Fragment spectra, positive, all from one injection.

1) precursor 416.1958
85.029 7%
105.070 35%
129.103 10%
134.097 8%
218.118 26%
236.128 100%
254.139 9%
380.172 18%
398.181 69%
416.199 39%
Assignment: Small ions: 134.097 C9H12N+, 129.103 C6H13N2O+, 105.070 C8H9+, 85.029 C4H5O2+. Formula: undetermined. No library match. Observed at 1.5 min.

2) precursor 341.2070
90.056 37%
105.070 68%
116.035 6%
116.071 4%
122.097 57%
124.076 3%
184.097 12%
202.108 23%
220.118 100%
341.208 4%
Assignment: Formula candidates: C17H29N2O5+ 0.70. If C17H29N2O5+: main product ions: 220.118 C9H18NO5+, 202.108 C9H16NO4+, 184.097 C9H14NO3+, 122.097 C8H12N+, 116.071 C5H10NO2+, 116.035 C4H6NO3+, 105.070 C8H9+, 90.056 C3H8NO2+. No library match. Observed at 1.1 min.

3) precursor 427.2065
86.097 20% (C5H12N+)
136.076 35% (C8H10NO+)
214.087 17% (C13H12NO2+)
250.108 23% (C13H16NO4+)
267.134 16% (C13H19N2O4+)
343.166 24% (C19H23N2O4+)
373.176 100% (C20H25N2O5+)
391.187 40% (C20H27N2O6+)
409.197 15% (C20H29N2O7+)
427.204 19% (precursor)
Assignment: Ion formula probably C20H31N2O8+. Confidence 0.50. Observed at 3.0 min.

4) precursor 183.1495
95.061 5% (C5H7N2+)
109.076 36% (C6H9N2+)
110.060 2% (C6H8NO+)
113.071 3% (C5H9N2O+)
113.964 30%
131.974 11%
141.959 7%
159.969 7%
165.139 23% (C10H17N2+)
183.149 100% (precursor)
Assignment: Ion C10H19N2O+, likely [M+H]+ of C10H18N2O; structure open. Confidence 0.84. Observed at 3.1 min.

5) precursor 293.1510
144.081 100% (C10H10N+)
156.081 5% (C11H10N+)
185.108 26% (C12H13N2+)
246.113 12% (C14H16NO3+)
257.129 4%
257.158 4%
258.113 14% (C15H16NO3+)
275.139 17% (C15H19N2O3+)
275.169 8%
293.150 15% (precursor)
Assignment: Ion C15H21N2O4+, likely [M+H]+ of C15H20N2O4; structure open. Confidence 0.79. Observed at 2.7 min.
Ranked candidates for C15H20N2O4 [M+H]+: 2-[2-(1H-indol-3-yl)ethylamino]oxane-3,4,5-triol, OC1COC(NCCc2c[nH]c3ccccc23)C(O)C1O: 0.08 | OCC(O)C(O)C(O)C1NCCc2c1[nH]c1ccccc21 (in silico): 0.08 | not listed: 0.84

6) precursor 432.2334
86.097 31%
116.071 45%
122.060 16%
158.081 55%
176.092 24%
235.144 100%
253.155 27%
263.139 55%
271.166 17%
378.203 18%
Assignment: Losses from the precursor: 3 H2O to 378.203. Small ions: 122.060 C7H8NO+, 116.071 C5H10NO2+, 86.097 C5H12N+. Formula candidates: C19H34N3O8+ 0.14. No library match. Observed at 3.0 min.

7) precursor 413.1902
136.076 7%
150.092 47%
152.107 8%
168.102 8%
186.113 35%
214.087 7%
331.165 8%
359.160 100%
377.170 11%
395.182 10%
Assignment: Losses from the precursor: 2 H2O to 377.170, 3 H2O to 359.160. Small ions: 136.076 C8H10NO+. Formula candidates: C19H29N2O8+ 0.35. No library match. Observed at 1.5 min.

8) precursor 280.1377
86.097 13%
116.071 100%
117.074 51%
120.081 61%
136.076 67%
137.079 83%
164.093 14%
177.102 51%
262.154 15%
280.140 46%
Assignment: Tentatively tyrosyl-proline, NC(Cc1ccc(O)cc1)C(=O)N1CCCC1C(=O)O or a related isomer (C14H18N2O4, [M+H]+). What was isolated is the M+1 isotope of that ion. Confidence 0.63. Observed at 1.8 min.

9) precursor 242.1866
80.049 6% (C5H6N+)
84.080 14% (C5H10N+)
86.096 11% (C5H12N+)
129.103 20% (C6H13N2O+)
141.102 14% (C7H13N2O+)
169.097 8% (C8H13N2O2+)
197.165 19% (C11H21N2O+)
224.092 12%
225.160 100% (C12H21N2O2+)
242.187 72% (precursor)
Assignment: Ion C12H24N3O2+, likely [M+H]+ of C12H23N3O2; structure open. Confidence 0.72. Observed at 1.4 min.
Ranked candidates for C12H23N3O2 [M+H]+: 3-(4-aminobutyl)-6-(2-methylpropyl)piperazine-2,5-dione, CC(C)CC1NC(=O)C(CCCCN)NC1=O: 0.40 | 3-(4-aminobutyl)-6-[(2S)-butan-2-yl]piperazine-2,5-dione, CCC(C)C1NC(=O)C(CCCCN)NC1=O (in silico): 0.10 | not listed: 0.50

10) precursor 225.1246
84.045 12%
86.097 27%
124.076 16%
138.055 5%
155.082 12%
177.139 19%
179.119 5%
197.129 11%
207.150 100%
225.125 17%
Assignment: Ion formula C11H17N2O3+; adduct and structure open. A better scan would help confirm this. Observed at 3.0 min.

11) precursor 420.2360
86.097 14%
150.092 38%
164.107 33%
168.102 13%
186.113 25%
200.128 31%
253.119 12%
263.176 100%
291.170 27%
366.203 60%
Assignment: Small ions: 86.097 C5H12N+. Formula: undetermined. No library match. Observed at 1.5 min.

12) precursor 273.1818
86.097 10% (C5H12N+)
116.071 14% (C5H10NO2+)
167.082 18%
177.139 37% (C11H17N2+)
181.097 11%
195.149 21% (C11H19N2O+)
237.133 13%
237.160 72% (C13H21N2O2+)
255.171 100% (C13H23N2O3+)
273.181 92% (precursor)
Assignment: Ion formula probably C13H25N2O4+. Confidence 0.75. Observed at 1.7 min.

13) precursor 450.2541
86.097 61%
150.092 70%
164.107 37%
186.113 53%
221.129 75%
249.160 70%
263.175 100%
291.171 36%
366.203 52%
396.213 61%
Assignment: Small ions: 150.092 C9H12NO+, 86.097 C5H12N+. Formula: undetermined. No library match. Observed at 1.2 min.

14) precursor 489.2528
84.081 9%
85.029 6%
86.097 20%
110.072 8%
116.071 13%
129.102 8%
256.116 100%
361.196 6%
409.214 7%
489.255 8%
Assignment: Small ions: 129.102 C6H13N2O+, 116.071 C5H10NO2+, 86.097 C5H12N+, 85.029 C4H5O2+, 84.081 C5H10N+. Formula candidates: C25H37N4O4S+ 0.08. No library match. Observed at 2.8 min.

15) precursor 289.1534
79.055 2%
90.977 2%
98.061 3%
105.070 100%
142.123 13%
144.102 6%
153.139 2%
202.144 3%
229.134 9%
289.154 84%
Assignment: Small ions: 144.102 C7H14NO2+, 142.123 C8H16NO+, 105.070 C8H9+. Formula candidates: C16H21N2O3+ 0.18. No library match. Observed at 1.5 min.

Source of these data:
Organism or sample type: Mus musculus
MS platform: Q Exactive
Preparation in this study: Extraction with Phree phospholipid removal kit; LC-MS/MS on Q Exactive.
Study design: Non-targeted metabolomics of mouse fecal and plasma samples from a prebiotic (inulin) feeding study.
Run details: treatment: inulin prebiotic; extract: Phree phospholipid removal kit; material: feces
Dataset: Plasma and Fecal Samples
Tags: metabolomics, plasma
MassIVE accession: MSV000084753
